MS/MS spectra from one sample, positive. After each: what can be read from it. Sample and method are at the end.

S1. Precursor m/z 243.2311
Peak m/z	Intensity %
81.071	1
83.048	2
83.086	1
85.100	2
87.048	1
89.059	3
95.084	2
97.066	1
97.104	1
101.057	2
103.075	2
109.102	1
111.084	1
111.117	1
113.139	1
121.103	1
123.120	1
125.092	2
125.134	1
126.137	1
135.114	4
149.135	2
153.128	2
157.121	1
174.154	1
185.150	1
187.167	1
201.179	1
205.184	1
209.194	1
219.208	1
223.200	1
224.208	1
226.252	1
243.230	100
Composition C15H31O2+; not identified further. It comes off at 436 s.

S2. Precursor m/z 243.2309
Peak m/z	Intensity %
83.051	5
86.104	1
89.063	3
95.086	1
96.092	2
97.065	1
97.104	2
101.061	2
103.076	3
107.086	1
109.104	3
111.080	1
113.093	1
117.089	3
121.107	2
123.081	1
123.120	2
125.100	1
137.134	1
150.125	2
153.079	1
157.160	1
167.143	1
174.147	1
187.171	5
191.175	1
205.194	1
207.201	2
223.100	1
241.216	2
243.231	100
Ion C15H31O2+, likely [M+H]+ of C15H30O2; structure open. It comes off at 434 s.

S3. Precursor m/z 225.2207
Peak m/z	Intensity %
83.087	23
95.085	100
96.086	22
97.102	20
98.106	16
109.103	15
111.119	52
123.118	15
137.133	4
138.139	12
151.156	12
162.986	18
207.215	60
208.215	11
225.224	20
Composition C15H29O+; not identified further. This scan alone may not settle the call. Much of the strong signal is not assigned to this ion. It comes off at 437 s.

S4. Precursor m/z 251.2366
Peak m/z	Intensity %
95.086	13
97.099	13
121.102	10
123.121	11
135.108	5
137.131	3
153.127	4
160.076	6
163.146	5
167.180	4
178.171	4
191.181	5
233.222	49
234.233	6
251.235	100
Composition C17H31O+; not identified further. This scan alone may not settle the call. It comes off at 451 s.

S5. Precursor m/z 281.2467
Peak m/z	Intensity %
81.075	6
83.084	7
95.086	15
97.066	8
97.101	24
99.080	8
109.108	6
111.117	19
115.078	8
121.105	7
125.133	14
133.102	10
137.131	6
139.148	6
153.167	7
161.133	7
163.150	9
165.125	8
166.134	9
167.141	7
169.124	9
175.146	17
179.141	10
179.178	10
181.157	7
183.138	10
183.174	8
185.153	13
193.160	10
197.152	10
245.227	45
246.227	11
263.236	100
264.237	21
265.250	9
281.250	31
Ion C18H33O2+, likely [M+H]+ of C18H32O2; structure open. Class: Fatty Acyls. It comes off at 442 s.
Assigned peaks: 83.084 C6H11+; 95.086 C7H11+; 97.066 C6H9O+; 97.101 C7H13+; 99.080 C6H11O+; 111.117 C8H15+; 125.133 C9H17+; 133.102 C10H13+; 139.148 C10H19+; 179.178 C13H23+; 181.157 C12H21O+; 183.138 C11H19O2+ (C7H14 lost); 183.174 C12H23O+ (C6H10O lost); 185.153 C11H21O2+ (C7H12 lost); 193.160 C13H21O+ (C5H12O lost); 197.152 C12H21O2+ (C6H12 lost); 245.227 C18H29+ (2 H2O lost); 263.236 C18H31O+ (H2O lost); 281.250 C18H33O2+ precursor

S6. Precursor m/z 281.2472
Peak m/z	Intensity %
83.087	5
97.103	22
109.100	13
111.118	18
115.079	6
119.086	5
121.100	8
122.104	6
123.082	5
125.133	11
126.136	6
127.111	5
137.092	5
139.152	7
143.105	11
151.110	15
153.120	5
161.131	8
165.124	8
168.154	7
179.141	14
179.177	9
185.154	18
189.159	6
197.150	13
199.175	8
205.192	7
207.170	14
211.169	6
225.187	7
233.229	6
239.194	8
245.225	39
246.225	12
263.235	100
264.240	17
Composition C18H33O2+; not identified further. This scan alone may not settle the call. It comes off at 444 s.
Assigned peaks: 109.100 C8H13+; 119.086 C9H11+; 121.100 C9H13+; 125.133 C9H17+; 127.111 C8H15O+; 185.154 C11H21O2+ (C7H12 lost); 211.169 C13H23O2+ (C5H10 lost); 245.225 C18H29+ (2 H2O lost); 263.235 C18H31O+ (H2O lost)

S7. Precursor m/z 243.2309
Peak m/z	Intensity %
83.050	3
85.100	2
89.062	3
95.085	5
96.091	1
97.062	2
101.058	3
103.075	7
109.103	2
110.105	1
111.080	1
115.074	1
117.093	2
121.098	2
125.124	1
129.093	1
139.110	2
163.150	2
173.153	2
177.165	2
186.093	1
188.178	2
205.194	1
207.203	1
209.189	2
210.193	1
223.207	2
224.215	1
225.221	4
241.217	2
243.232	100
Probably FA 15:0, C15H30O2, as [M+H]+. It comes off at 435 s.

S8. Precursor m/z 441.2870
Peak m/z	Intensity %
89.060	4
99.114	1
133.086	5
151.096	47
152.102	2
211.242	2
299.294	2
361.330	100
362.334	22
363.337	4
Tentatively 2-[2-(2-pentadecoxyethoxy)ethoxy]ethyl hydrogen sulfate, CCCCCCCCCCCCCCCOCCOCCOCCOS(=O)(=O)O or a related isomer (C21H44O7S, [M+H]+). Class: Organic sulfuric acids and derivatives. It comes off at 434 s.
Structure candidates for C21H44O7S [M+H]+, most likely first: 2-[2-(2-pentadecoxyethoxy)ethoxy]ethyl hydrogen sulfate, CCCCCCCCCCCCCCCOCCOCCOCCOS(=O)(=O)O (0.63); not listed (0.37)
Assigned peaks: 89.060 C4H9O2+; 133.086 C6H13O3+; 151.096 C6H15O4+; 361.330 C21H45O4+ (SO3 lost)

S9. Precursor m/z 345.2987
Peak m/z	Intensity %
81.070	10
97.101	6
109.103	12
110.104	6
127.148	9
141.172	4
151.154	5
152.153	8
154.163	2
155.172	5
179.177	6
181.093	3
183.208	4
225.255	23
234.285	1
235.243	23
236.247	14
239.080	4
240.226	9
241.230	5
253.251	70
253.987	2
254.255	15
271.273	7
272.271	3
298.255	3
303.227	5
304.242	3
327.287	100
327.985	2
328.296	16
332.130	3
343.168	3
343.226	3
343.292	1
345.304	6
Probably MG 17:0, C20H40O4, as [M+H]+. It comes off at 448 s.
Assigned peaks: 81.070 C6H9+; 97.101 C7H13+; 127.148 C9H19+; 235.243 C17H31+; 253.251 C17H33O+ (C3H8O3 lost); 327.287 C20H39O3+ (H2O lost)

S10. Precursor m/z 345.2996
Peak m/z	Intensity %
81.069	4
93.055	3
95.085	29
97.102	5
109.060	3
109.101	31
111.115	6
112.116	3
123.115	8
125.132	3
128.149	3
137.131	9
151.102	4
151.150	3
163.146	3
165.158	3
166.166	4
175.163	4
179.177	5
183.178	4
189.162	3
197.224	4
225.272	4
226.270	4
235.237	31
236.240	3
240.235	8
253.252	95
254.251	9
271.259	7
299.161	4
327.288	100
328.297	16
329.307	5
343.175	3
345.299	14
A weak lead: MG 17:0, C20H40O4, [M+H]+. It comes off at 445 s.
Assigned peaks: 95.085 C7H11+; 97.102 C7H13+; 109.101 C8H13+; 253.252 C17H33O+ (C3H8O3 lost); 327.288 C20H39O3+ (H2O lost); 345.299 C20H41O4+ precursor

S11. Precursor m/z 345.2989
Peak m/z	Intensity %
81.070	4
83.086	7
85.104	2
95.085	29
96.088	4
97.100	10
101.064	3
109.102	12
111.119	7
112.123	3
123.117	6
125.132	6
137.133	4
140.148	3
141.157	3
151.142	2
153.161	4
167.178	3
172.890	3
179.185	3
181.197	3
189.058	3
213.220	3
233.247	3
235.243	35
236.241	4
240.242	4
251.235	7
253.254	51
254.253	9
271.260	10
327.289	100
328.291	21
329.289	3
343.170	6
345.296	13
A weak lead: MG 17:0, C20H40O4, [M+H]+. It comes off at 441 s.
Assigned peaks: 83.086 C6H11+; 95.085 C7H11+; 97.100 C7H13+; 109.102 C8H13+; 123.117 C9H15+; 125.132 C9H17+; 137.133 C10H17+; 235.243 C17H31+; 251.235 C17H31O+ (C3H10O3 lost); 253.254 C17H33O+ (C3H8O3 lost); 327.289 C20H39O3+ (H2O lost); 345.296 C20H41O4+ precursor

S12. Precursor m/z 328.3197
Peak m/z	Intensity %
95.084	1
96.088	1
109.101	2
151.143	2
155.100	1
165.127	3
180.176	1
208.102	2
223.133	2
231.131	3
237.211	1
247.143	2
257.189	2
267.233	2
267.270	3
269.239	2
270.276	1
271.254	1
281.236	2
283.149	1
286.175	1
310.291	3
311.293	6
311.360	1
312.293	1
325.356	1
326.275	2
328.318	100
Composition C20H42NO2+; not identified further. It comes off at 447 s.

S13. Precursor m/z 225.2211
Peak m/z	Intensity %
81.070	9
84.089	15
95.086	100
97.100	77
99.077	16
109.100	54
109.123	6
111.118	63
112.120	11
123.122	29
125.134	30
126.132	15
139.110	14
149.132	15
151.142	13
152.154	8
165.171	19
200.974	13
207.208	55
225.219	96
Ion C15H29O+, likely [M+H]+ of C15H28O; structure open. This scan alone may not settle the call. It comes off at 436 s.
Assigned peaks: 81.070 C6H9+; 95.086 C7H11+; 97.100 C7H13+; 109.100 C8H13+; 111.118 C8H15+; 225.219 C15H29O+ precursor

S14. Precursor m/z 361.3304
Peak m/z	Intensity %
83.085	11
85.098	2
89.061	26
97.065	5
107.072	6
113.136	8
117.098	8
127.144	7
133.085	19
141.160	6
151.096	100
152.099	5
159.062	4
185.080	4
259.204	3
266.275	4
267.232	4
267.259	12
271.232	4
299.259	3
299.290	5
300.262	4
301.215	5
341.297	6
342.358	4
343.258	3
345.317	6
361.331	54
Ion C21H45O4+, likely [M+H]+ of C21H44O4; structure open. This scan alone may not settle the call. It comes off at 435 s.
Structure candidates for C21H44O4 [M+H]+, most likely first: 2-[2-(2-pentadecoxyethoxy)ethoxy]ethanol, CCCCCCCCCCCCCCCOCCOCCOCCO (0.35); 2-[2-[2-(2-methyltetradecan-3-yloxy)ethoxy]ethoxy]ethanol, CCCCCCCCCCCC(OCCOCCOCCO)C(C)C (0.03); 1-[2-[2-(2-pentoxyethoxy)ethoxy]ethoxy]decane, CCCCCCCCCCOCCOCCOCCOCCCCC (0.03); not listed (0.59)
Assigned peaks: 83.085 C6H11+; 97.065 C6H9O+; 151.096 C6H15O4+; 361.331 C21H45O4+ precursor

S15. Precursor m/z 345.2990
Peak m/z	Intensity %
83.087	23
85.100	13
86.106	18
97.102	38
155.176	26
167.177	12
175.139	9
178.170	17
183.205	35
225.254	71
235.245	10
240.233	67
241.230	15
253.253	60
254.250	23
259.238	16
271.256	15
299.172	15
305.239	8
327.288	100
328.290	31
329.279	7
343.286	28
Probably MG 17:0, C20H40O4, as [M+H]+. Much of the strong signal is not assigned to this ion. It comes off at 450 s.

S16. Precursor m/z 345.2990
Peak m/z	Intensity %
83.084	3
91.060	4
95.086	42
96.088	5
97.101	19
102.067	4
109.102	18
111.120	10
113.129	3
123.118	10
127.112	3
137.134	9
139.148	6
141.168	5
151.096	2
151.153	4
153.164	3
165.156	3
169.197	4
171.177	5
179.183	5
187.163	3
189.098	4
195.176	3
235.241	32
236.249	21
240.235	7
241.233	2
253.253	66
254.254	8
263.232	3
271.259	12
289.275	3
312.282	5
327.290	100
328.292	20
A weak lead: MG 17:0, C20H40O4, [M+H]+. It comes off at 446 s.
Assigned peaks: 95.086 C7H11+; 97.101 C7H13+; 109.102 C8H13+; 123.118 C9H15+; 139.148 C10H19+; 235.241 C17H31+; 253.253 C17H33O+ (C3H8O3 lost); 327.290 C20H39O3+ (H2O lost)

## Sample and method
Source: Homo sapiens
Acquired on: maXis
Preparation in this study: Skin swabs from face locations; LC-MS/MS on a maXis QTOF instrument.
Material: facial skin swab
Treatment: Colgate facial cleanser
Time: day 14, 4 hours after use
Data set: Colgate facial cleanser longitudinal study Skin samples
Tags: Facial cleanser, skin, temporal
Repository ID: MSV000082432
